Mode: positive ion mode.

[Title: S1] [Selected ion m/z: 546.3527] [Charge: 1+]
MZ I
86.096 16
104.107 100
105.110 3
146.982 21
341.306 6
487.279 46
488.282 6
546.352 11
C26H54NNaO7P+; most likely C26H54NO7P as [M+Na]+. No structure assigned. Class: Glycerophospholipids. (p = 0.98). tR 435 s.
Peaks:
  86.096 C5H12N+
  104.107 C5H14NO+
  146.982 C2H5NaO4P+
  341.306 C21H41O3+
  487.279 C23H45NaO7P+ (loss of C3H9N)
  546.352 precursor

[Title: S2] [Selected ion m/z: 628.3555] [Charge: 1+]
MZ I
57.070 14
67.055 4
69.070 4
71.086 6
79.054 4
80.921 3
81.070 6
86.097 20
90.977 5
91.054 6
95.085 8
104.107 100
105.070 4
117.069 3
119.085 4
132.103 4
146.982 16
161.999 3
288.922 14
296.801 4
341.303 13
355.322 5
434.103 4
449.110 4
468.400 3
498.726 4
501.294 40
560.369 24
Fragments with one fitting formula: 104.107 C5H14NO+, 95.085 C7H11+, 91.054 C7H7+, 86.097 C5H12N+, 81.070 C6H9+, 71.086 C5H11+, 57.070 C4H9+. Possible markers: 104.107 (choline), 86.097 (leucine or isoleucine immonium). Candidate ion formulas, none certain: C30H56NNaO9P+ 0.11. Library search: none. tR 436 s.

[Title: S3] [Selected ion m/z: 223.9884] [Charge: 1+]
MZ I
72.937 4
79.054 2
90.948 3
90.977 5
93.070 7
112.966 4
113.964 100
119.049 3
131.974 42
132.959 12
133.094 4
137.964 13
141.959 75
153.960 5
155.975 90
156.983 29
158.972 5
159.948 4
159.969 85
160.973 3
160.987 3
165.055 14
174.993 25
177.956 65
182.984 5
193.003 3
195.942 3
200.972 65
Likely inorganic or metal-containing ion. (p = 0.80). tR 438 s.

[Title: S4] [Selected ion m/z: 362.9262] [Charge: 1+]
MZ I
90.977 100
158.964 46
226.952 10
Reads as salt cluster ion (C5H5O10Na6+). (p = 0.94). tR 438 s.

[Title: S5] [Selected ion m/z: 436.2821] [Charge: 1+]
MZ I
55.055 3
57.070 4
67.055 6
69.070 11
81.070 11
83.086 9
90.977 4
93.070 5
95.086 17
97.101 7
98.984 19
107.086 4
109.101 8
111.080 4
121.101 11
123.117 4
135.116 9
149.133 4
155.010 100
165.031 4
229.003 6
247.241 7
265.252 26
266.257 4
Ion formula probably C21H43NO6P+. Class: Glycerophospholipids. (p = 0.89). tR 438 s.
Peaks:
  57.070 C4H9+
  67.055 C5H7+
  69.070 C5H9+
  81.070 C6H9+
  83.086 C6H11+
  93.070 C7H9+
  95.086 C7H11+
  97.101 C7H13+
  98.984 H4O4P+
  109.101 C8H13+
  121.101 C9H13+
  135.116 C10H15+
  149.133 C11H17+
  155.010 C3H8O5P+
  247.241 C18H31+
  265.252 C18H33O+

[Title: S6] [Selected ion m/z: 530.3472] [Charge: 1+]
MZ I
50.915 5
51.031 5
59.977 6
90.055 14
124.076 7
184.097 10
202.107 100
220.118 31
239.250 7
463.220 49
Fragments with one fitting formula: 124.076 C7H10NO+, 90.055 C3H8NO2+. Formula: undetermined. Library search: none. tR 439 s.

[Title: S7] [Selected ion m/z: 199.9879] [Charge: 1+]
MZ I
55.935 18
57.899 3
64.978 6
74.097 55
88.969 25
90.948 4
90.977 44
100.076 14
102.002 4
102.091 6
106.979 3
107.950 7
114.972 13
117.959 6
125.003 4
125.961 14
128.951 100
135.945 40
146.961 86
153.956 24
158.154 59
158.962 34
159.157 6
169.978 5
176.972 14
Likely inorganic or metal-containing ion. (p = 0.80). tR 440 s.

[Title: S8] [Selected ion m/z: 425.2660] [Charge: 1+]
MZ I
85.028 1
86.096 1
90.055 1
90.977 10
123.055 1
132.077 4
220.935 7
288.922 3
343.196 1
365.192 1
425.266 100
Ion formula probably C20H42O7P+. A better scan would help confirm this. tR 440 s.

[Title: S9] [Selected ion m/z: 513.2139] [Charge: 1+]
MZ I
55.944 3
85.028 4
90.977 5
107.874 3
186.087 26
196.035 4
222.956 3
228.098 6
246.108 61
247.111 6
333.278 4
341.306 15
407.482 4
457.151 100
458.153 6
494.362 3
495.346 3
Ion formula probably C23H40NaO7P2+. Another ion of the same compound would help confirm this. tR 441 s.

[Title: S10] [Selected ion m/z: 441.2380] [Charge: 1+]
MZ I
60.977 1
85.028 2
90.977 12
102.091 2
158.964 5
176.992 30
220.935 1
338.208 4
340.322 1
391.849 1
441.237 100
[M+Na]+ of C21H39O6P; a weak lead is CPA(18:1(9Z)/0:0), CCCCCCCCC=CCCCCCCCC(=O)OCC1COP(=O)(O)O1 or something close to it. A better scan would help confirm this. (p = 0.64). tR 441 s.
Peaks:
  85.028 C4H5O2+
  176.992 C3H7NaO5P+
  441.237 precursor
Ranked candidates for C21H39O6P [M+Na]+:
  CPA(18:1(9Z)/0:0), CCCCCCCCC=CCCCCCCCC(=O)OCC1COP(=O)(O)O1, p=0.64
  something else, p=0.36

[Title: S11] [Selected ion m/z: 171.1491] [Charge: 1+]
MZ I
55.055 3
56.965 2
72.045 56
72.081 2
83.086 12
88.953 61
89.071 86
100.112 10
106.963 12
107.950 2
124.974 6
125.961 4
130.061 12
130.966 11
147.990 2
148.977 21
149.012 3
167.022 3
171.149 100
C9H19N2O+; most likely C9H18N2O as [M+H]+. No structure assigned. (p = 0.88). tR 441 s.
Peaks:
  72.045 C3H6NO+ (loss of C6H13N)
  83.086 C6H11+ (loss of C3H8N2O)
  89.071 C3H9N2O+ (loss of C6H10)
  100.112 C6H14N+ (loss of C3H5NO)
  171.149 precursor
Ranked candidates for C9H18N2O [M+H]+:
  3-Cyclohexyl-1,1-dimethylurea, CN(C)C(=O)NC1CCCCC1, p=0.32
  1-Cyclohexyl-3-ethylurea, CCNC(=O)NC1CCCCC1, p=0.04
  something else, p=0.64

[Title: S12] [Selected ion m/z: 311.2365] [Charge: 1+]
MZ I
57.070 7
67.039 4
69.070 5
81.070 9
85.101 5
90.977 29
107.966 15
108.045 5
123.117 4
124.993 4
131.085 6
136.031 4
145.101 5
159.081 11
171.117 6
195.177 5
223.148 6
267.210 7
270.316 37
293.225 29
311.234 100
Losses from the precursor: H2O to 293.225. Fragments with one fitting formula: 171.117 C13H15+, 145.101 C11H13+, 131.085 C10H11+, 123.117 C9H15+, 108.045 C6H6NO+, 85.101 C6H13+, 81.070 C6H9+, 69.070 C5H9+, 57.070 C4H9+. Formula: undetermined. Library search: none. tR 441 s.

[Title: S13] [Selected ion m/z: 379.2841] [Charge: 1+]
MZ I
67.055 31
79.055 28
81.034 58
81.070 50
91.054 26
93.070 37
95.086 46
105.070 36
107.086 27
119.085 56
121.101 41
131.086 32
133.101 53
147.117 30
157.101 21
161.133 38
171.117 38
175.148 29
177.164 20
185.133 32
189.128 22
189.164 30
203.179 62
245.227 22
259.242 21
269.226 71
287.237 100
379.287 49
C23H39O4+; most likely C23H38O4 as [M+H]+. No structure assigned. Class: Glycerolipids. (p = 0.98). tR 442 s.
Peaks:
  67.055 C5H7+
  79.055 C6H7+
  81.034 C5H5O+
  81.070 C6H9+
  91.054 C7H7+
  93.070 C7H9+
  95.086 C7H11+
  105.070 C8H9+
  107.086 C8H11+
  119.085 C9H11+
  121.101 C9H13+
  131.086 C10H11+
  133.101 C10H13+
  147.117 C11H15+
  157.101 C12H13+
  161.133 C12H17+
  171.117 C13H15+
  175.148 C13H19+
  177.164 C13H21+
  185.133 C14H17+
  189.128 C13H17O+
  189.164 C14H21+
  203.179 C15H23+
  245.227 C18H29+
  259.242 C19H31+
  269.226 C20H29+
  287.237 C20H31O+ (loss of C3H8O3)
  379.287 precursor

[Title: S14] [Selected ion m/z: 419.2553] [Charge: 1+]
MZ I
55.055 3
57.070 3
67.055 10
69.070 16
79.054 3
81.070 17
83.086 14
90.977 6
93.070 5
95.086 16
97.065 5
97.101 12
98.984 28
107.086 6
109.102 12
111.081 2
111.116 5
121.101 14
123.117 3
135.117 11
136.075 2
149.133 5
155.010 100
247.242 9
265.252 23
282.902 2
[M+H]+ of C21H39O6P; a weak lead is CPA(18:1(9Z)/0:0), CCCCCCCCC=CCCCCCCCC(=O)OCC1COP(=O)(O)O1 or something close to it. Class: Glycerophospholipids. (p = 0.50). tR 443 s.
Peaks:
  67.055 C5H7+
  69.070 C5H9+
  81.070 C6H9+
  83.086 C6H11+
  93.070 C7H9+
  95.086 C7H11+
  97.065 C6H9O+
  97.101 C7H13+
  98.984 H4O4P+
  107.086 C8H11+
  109.102 C8H13+
  111.116 C8H15+
  121.101 C9H13+
  135.117 C10H15+
  149.133 C11H17+
  155.010 C3H8O5P+
  247.242 C18H31+
  265.252 C18H33O+

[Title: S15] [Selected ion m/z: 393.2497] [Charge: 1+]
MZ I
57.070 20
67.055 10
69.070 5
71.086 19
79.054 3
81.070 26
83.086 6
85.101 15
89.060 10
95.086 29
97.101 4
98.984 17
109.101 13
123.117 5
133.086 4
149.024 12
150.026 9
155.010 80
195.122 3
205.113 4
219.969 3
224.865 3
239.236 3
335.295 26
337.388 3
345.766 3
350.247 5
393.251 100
Fragments with one fitting formula: 133.086 C6H13O3+, 123.117 C9H15+, 109.101 C8H13+, 95.086 C7H11+, 89.060 C4H9O2+, 85.101 C6H13+, 83.086 C6H11+, 81.070 C6H9+, 71.086 C5H11+, 69.070 C5H9+, 67.055 C5H7+, 57.070 C4H9+. Formula: undetermined. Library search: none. tR 443 s.
